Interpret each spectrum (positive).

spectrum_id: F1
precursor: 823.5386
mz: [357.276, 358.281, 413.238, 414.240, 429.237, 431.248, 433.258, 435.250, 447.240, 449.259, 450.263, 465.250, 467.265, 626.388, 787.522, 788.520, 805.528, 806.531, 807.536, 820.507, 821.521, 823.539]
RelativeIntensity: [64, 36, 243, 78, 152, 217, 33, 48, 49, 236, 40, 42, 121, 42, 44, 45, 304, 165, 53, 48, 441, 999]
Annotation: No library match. No formula scored well. Losses from the precursor: H2O to 805.528, 2 H2O to 787.522. Observed at 5.6 min.

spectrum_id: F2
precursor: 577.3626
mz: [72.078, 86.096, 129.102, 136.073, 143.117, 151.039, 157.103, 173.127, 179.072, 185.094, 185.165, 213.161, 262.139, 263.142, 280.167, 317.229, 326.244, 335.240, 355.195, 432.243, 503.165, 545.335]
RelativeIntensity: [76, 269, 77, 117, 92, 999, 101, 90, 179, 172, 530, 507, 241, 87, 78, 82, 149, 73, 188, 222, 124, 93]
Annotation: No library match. No formula scored well. Fragments with one fitting formula: 157.103 C12H13+, 86.096 C5H12N+. Observed at 3.7 min.

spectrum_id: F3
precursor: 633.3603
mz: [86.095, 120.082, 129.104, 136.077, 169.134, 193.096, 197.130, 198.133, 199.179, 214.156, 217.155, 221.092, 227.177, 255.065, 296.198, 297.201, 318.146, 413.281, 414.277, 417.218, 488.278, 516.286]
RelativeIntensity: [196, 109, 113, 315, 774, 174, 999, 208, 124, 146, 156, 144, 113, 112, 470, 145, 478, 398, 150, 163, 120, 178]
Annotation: C31H49N6O8+; most likely C31H48N6O8 as [M+H]+. No structure assigned. Confidence 0.87. Observed at 3.4 min.
Peak assignments: m/z 488.278 C26H38N3O6+; m/z 417.218 C23H31NO6+•; m/z 414.277 C24H36N3O3+; m/z 413.281 C25H37N2O3+; m/z 318.146 C16H20N3O4+; m/z 296.198 C15H26N3O3+; m/z 227.177 C12H23N2O2+; m/z 221.092 C11H13N2O3+; m/z 217.155 C10H21N2O3+; m/z 214.156 C10H20N3O2+; m/z 197.130 C10H17N2O2+; m/z 193.096 C8H11N5O+•; m/z 169.134 C9H17N2O+; m/z 136.077 C8H10NO+; m/z 129.104 C6H13N2O+; m/z 120.082 C8H10N+
Candidates for C31H48N6O8 [M+H]+, with the chance of each: CC(C)C(NC(=O)C(NC(=O)C(NC(=O)C1CCCN1C(=O)C(Cc1ccc(O)cc1)NC(=O)CN)C(C)C)C(C)C)C(=O)O (in silico) (22%); not listed (78%)

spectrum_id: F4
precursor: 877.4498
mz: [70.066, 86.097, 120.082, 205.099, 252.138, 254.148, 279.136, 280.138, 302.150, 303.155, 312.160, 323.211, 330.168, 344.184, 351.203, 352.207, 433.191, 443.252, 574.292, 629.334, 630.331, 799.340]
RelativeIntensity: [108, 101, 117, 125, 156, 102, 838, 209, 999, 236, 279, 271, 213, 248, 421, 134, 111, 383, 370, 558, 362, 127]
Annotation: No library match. No formula scored well. Fragments with one fitting formula: 120.082 C8H10N+, 86.097 C5H12N+, 70.066 C4H8N+. Observed at 4.0 min.

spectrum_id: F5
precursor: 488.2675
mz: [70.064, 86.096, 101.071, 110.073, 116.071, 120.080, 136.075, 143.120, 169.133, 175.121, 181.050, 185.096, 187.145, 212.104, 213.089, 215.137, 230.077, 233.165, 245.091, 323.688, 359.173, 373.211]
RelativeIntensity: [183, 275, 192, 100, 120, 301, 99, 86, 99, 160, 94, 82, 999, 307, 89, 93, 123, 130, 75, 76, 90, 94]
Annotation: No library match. No formula scored well. Fragments with one fitting formula: 116.071 C5H10NO2+, 101.071 C4H9N2O+, 86.096 C5H12N+, 70.064 C4H8N+. Observed at 3.2 min.

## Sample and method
Organism: Acinonyx jubatus
Instrument: maXis
Sample metadata: material: feces; treatment: diet transition phase 3; method: C18 UHPLC, maXis Q-TOF, positive mode; extract: 50% methanol
Dataset: SEED - Cheetah diet / livers necrosis study - Ion Identity Networking
